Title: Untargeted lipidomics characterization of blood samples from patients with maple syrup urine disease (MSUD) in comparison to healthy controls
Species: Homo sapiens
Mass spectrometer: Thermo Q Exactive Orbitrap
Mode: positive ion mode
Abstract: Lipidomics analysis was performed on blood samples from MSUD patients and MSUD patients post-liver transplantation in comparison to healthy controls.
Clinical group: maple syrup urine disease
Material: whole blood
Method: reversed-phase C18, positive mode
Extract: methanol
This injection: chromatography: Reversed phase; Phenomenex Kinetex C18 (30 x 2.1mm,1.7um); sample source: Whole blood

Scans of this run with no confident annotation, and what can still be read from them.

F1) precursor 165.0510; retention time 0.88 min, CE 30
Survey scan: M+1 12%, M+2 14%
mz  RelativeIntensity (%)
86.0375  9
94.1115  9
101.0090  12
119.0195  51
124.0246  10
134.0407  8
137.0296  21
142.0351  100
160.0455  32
Reads as magnesium adduct ion (MgC6H9N2O2+). Estimated probability 0.94.

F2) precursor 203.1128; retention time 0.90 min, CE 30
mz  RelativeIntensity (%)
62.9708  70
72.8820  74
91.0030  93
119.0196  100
Reads as magnesium adduct ion (MgC8H19O4+). A better scan would help confirm this. Estimated probability 0.78. The spectrum may be mixed.

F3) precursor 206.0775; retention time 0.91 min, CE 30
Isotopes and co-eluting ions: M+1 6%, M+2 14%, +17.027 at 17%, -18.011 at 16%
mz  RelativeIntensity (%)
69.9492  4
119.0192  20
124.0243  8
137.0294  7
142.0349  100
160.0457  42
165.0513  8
Reads as magnesium adduct ion (MgC8H12N3O2+). Estimated probability 0.76.

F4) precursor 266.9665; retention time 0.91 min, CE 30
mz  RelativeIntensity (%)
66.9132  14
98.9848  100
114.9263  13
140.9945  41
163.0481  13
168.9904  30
[M+H]+ of C3H8O10P2; best candidate, uncertain: 2,3-Bisphosphoglyceric acid, O=C(O)C(COP(=O)(O)O)OP(=O)(O)O. A better scan would help confirm this. Estimated probability 0.53. The spectrum may be mixed.
Structure candidates for C3H8O10P2 [M+H]+, most likely first: 2,3-Bisphosphoglyceric acid, O=C(O)C(COP(=O)(O)O)OP(=O)(O)O, p=53% | 1,3-Bisphosphoglyceric acid, O=C(OP(=O)(O)O)C(O)COP(=O)(O)O, p=15% | none of these, p=32%
Peaks: m/z 98.9848 H4O4P+ | m/z 140.9945 C2H6O5P+ | m/z 168.9904 C3H6O6P+ (H3PO4 lost)

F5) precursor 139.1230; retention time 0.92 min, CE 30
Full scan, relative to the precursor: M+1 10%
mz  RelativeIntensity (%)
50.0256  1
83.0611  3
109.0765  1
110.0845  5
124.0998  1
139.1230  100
Ion C8H15N2+, likely [M+H]+ of C8H14N2; structure open. Estimated probability 0.81.
Peaks: m/z 83.0611 C4H7N2+ (C4H8 lost) | m/z 109.0765 C6H9N2+ (C2H6 lost) | m/z 139.1230 C8H15N2+ precursor

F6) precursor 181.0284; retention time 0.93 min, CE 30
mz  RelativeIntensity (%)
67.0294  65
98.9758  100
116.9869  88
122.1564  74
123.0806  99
Reads as inorganic or metal-containing ion. A better scan would help confirm this. Estimated probability 0.78. The spectrum may be mixed.

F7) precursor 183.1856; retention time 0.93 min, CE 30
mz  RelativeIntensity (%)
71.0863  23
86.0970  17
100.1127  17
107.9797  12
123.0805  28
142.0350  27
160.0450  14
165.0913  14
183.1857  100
Ion formula probably C11H23N2+. This spectrum alone may not be enough to confirm it. The spectrum may be mixed.

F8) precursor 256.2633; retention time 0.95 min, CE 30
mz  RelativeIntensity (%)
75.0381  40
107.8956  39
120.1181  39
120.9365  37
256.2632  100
Ion formula probably C16H34NO+. The spectrum may be mixed.

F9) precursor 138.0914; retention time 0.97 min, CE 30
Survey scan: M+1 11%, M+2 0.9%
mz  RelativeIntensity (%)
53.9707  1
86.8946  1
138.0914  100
Ion formula probably C8H12NO+. A better scan would help confirm this.

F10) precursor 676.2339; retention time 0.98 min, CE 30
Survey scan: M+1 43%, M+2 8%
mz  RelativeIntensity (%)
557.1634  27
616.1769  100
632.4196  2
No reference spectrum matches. Candidate ion formulas, none certain: C43H34NO7+ (score 0.14, explains 76%).

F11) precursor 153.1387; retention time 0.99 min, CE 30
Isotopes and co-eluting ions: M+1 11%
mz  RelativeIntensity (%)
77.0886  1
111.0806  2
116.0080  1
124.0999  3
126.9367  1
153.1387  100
Ion formula probably C9H17N2+.

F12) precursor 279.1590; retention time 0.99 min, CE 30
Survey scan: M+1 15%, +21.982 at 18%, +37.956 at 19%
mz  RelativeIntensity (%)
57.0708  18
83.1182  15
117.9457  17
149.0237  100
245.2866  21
[M+H]+ of C16H22O4; a weak lead is Diisobutyl phthalate, CC(C)COC(=O)c1ccccc1C(=O)OCC(C)C or something close to it. Estimated probability 0.52.
Structure candidates for C16H22O4 [M+H]+, most likely first: Dibutyl phthalate, CCCCOC(=O)c1ccccc1C(=O)OCCCC, p=30% | Diisobutyl phthalate, CC(C)COC(=O)c1ccccc1C(=O)OCC(C)C, p=20% | MEHP, CCCCC(CC)COC(=O)c1ccccc1C(=O)O, p=4% | 2-Methyl butyl propyl phthalate, CCCOC(=O)c1ccccc1C(=O)OCC(C)CC, p=3% | none of these, p=43%
Peaks: m/z 57.0708 C4H9+ | m/z 149.0237 C8H5O3+

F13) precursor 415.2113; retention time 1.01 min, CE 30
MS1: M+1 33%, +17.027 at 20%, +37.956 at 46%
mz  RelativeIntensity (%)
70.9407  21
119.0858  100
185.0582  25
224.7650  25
Ion formula probably C24H31O6+. Estimated probability 0.52.
Structure candidates, most likely first: Schizandrin, COc1cc2c(c(OC)c1OC)-c1c(cc(OC)c(OC)c1OC)CC(C)(O)C(C)C2 as [M+H-H2O]+, p=30% | Dimethyldibenzylidene sorbitol, Cc1ccc(C2OC3COC(c4ccc(C)c(C)c4)OC3C(C(O)CO)O2)cc1C as [M+H]+, p=3% | none of these, p=67%
Peaks: m/z 119.0858 C9H11+

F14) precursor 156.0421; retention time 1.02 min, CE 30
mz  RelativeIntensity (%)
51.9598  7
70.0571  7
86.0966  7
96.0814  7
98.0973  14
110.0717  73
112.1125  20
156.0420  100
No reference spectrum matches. Formula: undetermined. The spectrum may be mixed.

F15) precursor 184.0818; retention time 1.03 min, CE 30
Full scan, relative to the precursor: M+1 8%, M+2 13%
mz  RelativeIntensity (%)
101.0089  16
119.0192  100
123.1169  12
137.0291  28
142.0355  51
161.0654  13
Reads as magnesium adduct ion (MgC7H14NO3+). Estimated probability 0.67.

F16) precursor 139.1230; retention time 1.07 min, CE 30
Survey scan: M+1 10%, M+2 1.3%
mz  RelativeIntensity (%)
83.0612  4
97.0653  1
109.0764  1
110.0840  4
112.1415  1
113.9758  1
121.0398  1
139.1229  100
Ion C8H15N2+, likely [M+H]+ of C8H14N2; structure open. Estimated probability 0.78.
Peaks: m/z 83.0612 C4H7N2+ (C4H8 lost) | m/z 109.0764 C6H9N2+ (C2H6 lost) | m/z 139.1229 C8H15N2+ precursor

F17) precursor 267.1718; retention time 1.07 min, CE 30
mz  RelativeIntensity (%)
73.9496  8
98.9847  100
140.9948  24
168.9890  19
[M+H]+ of C12H27O4P; a weak lead is Tributyl phosphate, CCCCOP(=O)(OCCCC)OCCCC or something close to it. Estimated probability 0.56. The spectrum may be mixed.
Structure candidates for C12H27O4P [M+H]+, most likely first: Tributyl phosphate, CCCCOP(=O)(OCCCC)OCCCC, p=32% | Triisobutyl phosphate, CC(C)COP(=O)(OCC(C)C)OCC(C)C, p=4% | none of these, p=64%
Peaks: m/z 98.9847 H4O4P+

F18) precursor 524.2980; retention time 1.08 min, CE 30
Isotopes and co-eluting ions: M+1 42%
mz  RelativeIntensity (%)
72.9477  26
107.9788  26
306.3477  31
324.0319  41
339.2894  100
Ion formula probably C24H47NO9P+.

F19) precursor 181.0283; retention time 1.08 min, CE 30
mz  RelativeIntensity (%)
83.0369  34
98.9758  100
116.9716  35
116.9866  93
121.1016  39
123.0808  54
Reads as inorganic or metal-containing ion. Estimated probability 0.80. The spectrum may be mixed.

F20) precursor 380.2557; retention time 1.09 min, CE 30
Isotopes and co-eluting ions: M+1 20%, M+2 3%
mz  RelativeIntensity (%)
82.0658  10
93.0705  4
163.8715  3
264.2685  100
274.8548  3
Composition C18H39NO5P+; not identified further.

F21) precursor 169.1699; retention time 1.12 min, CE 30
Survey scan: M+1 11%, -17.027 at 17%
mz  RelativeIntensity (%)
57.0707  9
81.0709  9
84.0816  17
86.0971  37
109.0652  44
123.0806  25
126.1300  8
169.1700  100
Ion C10H21N2+, likely [M+H]+ of C10H20N2; structure open.

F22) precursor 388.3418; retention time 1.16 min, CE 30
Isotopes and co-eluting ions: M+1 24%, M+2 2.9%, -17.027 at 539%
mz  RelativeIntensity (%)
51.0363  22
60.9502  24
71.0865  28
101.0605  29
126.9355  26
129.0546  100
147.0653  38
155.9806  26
[M+NH4]+ of C22H42O4; best candidate, uncertain: Di(2-ethylhexyl) adipate, CCCCC(CC)COC(=O)CCCCC(=O)OCC(CC)CCCC. Estimated probability 0.56.
Structure candidates for C22H42O4 [M+NH4]+, most likely first: Di(2-ethylhexyl) adipate, CCCCC(CC)COC(=O)CCCCC(=O)OCC(CC)CCCC, p=56% | Dioctyl adipate, CCCCCCCCOC(=O)CCCCC(=O)OCCCCCCCC, p=13% | none of these, p=31%
Peaks: m/z 71.0865 C5H11+ | m/z 101.0605 C5H9O2+ | m/z 129.0546 C6H9O3+ | m/z 147.0653 C6H11O4+

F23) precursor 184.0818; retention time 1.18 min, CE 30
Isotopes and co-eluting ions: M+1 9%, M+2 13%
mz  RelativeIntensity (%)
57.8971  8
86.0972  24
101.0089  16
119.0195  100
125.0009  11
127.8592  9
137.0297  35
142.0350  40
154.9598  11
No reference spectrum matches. Formula: undetermined. Neutral losses: C3H6 to 142.0350.

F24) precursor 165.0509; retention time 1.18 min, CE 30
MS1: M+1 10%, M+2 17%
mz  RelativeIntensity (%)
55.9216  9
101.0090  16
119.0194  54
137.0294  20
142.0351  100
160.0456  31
Reads as magnesium adduct ion (MgC6H9N2O2+). Estimated probability 0.76.

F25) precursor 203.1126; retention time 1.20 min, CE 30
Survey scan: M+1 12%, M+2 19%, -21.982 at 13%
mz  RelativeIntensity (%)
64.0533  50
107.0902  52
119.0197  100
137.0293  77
Reads as magnesium adduct ion (MgC8H19O4+). A better scan would help confirm this. Estimated probability 0.78.

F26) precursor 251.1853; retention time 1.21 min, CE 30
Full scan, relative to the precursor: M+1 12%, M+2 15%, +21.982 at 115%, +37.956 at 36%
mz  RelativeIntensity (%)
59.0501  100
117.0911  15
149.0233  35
Ion formula probably C12H27O5+. Estimated probability 0.65.
Structure candidates for C12H26O5 [M+H]+, most likely first: Tetrapropylene glycol, CC(O)COC(C)COC(C)COC(C)CO, p=38% | CC(O)COC(C)COCC(C)OCC(C)O, p=4% | none of these, p=58%
Peaks: m/z 59.0501 C3H7O+ | m/z 117.0911 C6H13O2+

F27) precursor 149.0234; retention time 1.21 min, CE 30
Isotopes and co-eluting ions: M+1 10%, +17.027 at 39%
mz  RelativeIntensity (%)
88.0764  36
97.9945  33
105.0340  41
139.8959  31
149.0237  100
Ion formula probably C8H5O3+. Possibly formed in the source.

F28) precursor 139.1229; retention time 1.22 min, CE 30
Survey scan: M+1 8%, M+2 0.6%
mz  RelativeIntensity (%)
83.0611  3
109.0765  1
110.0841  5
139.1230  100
Ion C8H15N2+, likely [M+H]+ of C8H14N2; structure open. Estimated probability 0.81.
Peaks: m/z 83.0611 C4H7N2+ (C4H8 lost) | m/z 109.0765 C6H9N2+ (C2H6 lost) | m/z 139.1230 C8H15N2+ precursor

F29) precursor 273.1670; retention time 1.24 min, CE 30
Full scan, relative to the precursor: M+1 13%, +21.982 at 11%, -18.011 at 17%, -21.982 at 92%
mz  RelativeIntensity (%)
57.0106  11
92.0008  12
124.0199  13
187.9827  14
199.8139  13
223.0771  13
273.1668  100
Composition C12H26NaO5+; not identified further. This ion alone may not settle the call.
